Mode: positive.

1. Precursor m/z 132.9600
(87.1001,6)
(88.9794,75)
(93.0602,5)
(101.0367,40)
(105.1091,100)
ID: Reads as inorganic or metal-containing ion. This scan alone may not settle the call. Confidence 0.78. It comes off at 661 s.

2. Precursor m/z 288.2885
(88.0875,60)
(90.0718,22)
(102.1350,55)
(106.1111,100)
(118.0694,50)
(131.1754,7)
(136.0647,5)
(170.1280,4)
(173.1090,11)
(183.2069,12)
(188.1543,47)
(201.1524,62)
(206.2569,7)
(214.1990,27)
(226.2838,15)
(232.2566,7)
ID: Best ion formula, uncertain: C17H38NO2+. This scan alone may not settle the call. Much of the strong signal is not assigned to this ion. It comes off at 676 s.

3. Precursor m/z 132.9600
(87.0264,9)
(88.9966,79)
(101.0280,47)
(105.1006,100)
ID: Reads as inorganic or metal-containing ion. This scan alone may not settle the call. Confidence 0.78. It comes off at 663 s.

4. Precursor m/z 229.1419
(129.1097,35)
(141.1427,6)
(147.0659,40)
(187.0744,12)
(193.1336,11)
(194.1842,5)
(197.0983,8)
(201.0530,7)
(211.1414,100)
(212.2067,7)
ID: Best ion formula, uncertain: C12H21O4+. This scan alone may not settle the call. Much of the strong signal is not assigned to this ion. It comes off at 662 s.

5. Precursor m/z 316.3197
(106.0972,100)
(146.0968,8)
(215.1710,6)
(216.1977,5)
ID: Best ion formula, uncertain: C19H42NO2+. This scan alone may not settle the call. Much of the strong signal is not assigned to this ion. It comes off at 676 s.

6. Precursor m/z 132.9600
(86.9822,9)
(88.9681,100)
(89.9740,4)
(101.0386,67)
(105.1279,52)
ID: Reads as inorganic or metal-containing ion. This scan alone may not settle the call. Confidence 0.78. It comes off at 674 s.

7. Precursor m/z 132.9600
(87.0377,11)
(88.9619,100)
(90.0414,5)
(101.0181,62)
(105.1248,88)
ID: Reads as inorganic or metal-containing ion. This scan alone may not settle the call. Confidence 0.78. It comes off at 669 s.

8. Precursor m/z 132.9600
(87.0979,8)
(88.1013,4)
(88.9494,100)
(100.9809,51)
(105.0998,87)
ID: Reads as inorganic or metal-containing ion. This scan alone may not settle the call. Confidence 0.78. It comes off at 667 s.

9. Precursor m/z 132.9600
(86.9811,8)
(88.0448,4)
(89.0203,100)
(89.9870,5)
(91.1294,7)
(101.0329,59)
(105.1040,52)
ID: Reads as inorganic or metal-containing ion. This scan alone may not settle the call. Confidence 0.78. It comes off at 672 s.

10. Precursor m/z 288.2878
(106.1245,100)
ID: Best ion formula, uncertain: C17H38NO2+. This scan alone may not settle the call. Much of the strong signal is not assigned to this ion. It comes off at 668 s.

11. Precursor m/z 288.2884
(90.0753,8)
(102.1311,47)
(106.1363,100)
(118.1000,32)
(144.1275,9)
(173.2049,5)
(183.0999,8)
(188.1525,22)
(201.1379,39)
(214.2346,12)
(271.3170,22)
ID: Best ion formula, uncertain: C17H38NO2+. This scan alone may not settle the call. Much of the strong signal is not assigned to this ion. It comes off at 675 s.

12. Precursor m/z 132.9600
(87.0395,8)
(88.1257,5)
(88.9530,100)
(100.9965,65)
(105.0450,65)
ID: Reads as inorganic or metal-containing ion. This scan alone may not settle the call. Confidence 0.78. It comes off at 671 s.

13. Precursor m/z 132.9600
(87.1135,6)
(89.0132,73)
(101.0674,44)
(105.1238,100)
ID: Reads as inorganic or metal-containing ion. This scan alone may not settle the call. Confidence 0.78. It comes off at 664 s.

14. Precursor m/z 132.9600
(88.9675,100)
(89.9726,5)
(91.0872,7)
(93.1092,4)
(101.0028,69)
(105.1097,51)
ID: Reads as inorganic or metal-containing ion. This scan alone may not settle the call. Confidence 0.78. It comes off at 675 s.

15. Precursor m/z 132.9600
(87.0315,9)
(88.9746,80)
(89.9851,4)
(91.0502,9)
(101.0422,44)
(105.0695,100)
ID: Reads as inorganic or metal-containing ion. This scan alone may not settle the call. Confidence 0.78. It comes off at 666 s.

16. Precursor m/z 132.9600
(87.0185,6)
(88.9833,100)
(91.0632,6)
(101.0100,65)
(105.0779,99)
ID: Reads as inorganic or metal-containing ion. This scan alone may not settle the call. Confidence 0.78. It comes off at 668 s.

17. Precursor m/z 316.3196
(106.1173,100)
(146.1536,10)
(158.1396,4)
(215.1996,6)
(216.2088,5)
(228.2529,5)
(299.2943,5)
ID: Best ion formula, uncertain: C19H42NO2+. This scan alone may not settle the call. Much of the strong signal is not assigned to this ion. It comes off at 674 s.

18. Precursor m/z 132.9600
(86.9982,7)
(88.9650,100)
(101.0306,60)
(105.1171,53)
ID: Reads as inorganic or metal-containing ion. This scan alone may not settle the call. Confidence 0.78. It comes off at 673 s.

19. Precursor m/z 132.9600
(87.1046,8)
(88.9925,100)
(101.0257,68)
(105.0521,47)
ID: Reads as inorganic or metal-containing ion. This scan alone may not settle the call. Confidence 0.78. It comes off at 676 s.

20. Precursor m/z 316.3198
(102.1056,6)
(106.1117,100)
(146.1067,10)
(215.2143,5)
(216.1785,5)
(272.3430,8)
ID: Best ion formula, uncertain: C19H42NO2+. This scan alone may not settle the call. Much of the strong signal is not assigned to this ion. It comes off at 677 s.

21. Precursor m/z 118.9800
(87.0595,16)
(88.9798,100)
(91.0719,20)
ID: Reads as inorganic or metal-containing ion. This scan alone may not settle the call. Confidence 0.78. It comes off at 664 s.

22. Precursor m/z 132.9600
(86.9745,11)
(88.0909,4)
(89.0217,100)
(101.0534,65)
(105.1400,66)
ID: Reads as inorganic or metal-containing ion. This scan alone may not settle the call. Confidence 0.78. It comes off at 670 s.

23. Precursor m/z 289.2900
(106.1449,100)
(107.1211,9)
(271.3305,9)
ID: Best ion formula, uncertain: C17H38NO2+. What was isolated is the M+1 isotope of that ion. It comes off at 663 s.

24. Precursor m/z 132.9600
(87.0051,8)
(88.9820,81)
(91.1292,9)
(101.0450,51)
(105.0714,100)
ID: Reads as inorganic or metal-containing ion. This scan alone may not settle the call. Confidence 0.78. It comes off at 665 s.

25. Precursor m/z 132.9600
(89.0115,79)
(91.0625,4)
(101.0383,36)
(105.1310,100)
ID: Reads as inorganic or metal-containing ion. This scan alone may not settle the call. Confidence 0.78. It comes off at 662 s.

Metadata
Organism or sample type: Homo sapiens
Instrument: LTQ Orbitrap Velos (Thermo Scientific)
Material: maternal plasma
Data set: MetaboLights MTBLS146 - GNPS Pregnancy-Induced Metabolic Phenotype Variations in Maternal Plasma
